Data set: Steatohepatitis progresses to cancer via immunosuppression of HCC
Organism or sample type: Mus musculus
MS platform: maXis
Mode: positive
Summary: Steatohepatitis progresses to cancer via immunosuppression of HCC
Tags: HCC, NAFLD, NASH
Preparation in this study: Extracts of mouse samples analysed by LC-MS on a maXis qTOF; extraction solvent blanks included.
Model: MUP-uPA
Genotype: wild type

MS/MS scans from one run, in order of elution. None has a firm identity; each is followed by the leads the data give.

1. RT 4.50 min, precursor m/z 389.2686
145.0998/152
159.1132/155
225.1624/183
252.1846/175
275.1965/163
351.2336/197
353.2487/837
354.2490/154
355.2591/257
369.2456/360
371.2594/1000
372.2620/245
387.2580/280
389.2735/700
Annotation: Mass differences fit H2O to 371.2594, 2 H2O to 353.2487. No confident formula. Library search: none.

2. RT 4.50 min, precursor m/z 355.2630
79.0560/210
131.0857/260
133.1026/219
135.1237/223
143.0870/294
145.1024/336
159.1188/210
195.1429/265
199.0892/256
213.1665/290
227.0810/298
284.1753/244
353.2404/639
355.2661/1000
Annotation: Tentative composition C24H35O2+. Much of the strong signal is not assigned to this ion.

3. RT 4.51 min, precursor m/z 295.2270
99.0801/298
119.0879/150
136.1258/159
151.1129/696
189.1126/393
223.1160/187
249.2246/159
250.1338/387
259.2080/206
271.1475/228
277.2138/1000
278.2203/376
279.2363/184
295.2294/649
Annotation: The ion is C18H31O3+. Much of the strong signal is not assigned to this ion.

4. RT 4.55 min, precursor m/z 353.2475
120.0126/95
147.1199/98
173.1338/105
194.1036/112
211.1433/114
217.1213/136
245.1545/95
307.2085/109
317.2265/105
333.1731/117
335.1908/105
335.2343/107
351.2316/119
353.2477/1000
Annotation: Tentative composition C24H33O2+. A better scan would help confirm this.

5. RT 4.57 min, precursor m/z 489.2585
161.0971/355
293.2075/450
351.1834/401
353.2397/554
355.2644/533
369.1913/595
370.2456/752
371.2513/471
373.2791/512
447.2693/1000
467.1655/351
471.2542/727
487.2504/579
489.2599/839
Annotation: No confident formula. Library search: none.

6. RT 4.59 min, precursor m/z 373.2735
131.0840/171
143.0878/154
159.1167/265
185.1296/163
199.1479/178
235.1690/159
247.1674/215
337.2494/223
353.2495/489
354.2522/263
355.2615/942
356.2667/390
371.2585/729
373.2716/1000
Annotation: Tentative composition C24H37O3+.

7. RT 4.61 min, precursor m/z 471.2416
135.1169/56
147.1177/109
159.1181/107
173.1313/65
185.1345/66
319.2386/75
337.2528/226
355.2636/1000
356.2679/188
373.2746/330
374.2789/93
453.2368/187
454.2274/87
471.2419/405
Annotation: The ion is C24H39O7S+. A better scan would help confirm this.

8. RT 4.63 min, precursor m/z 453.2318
101.0628/61
133.1013/92 C10H13+
197.1317/49
201.1605/55
213.1635/97 C16H21+
247.1709/88 C16H23O2+
261.1821/68
311.1243/50
337.2459/47
355.2630/390 C24H35O2+ (loss of H2O4S)
356.2669/102
373.2748/75 C24H37O3+ (loss of SO3)
451.2277/50
453.2320/1000
Annotation: Tentative composition C24H37O6S+. This ion alone may not settle the call.
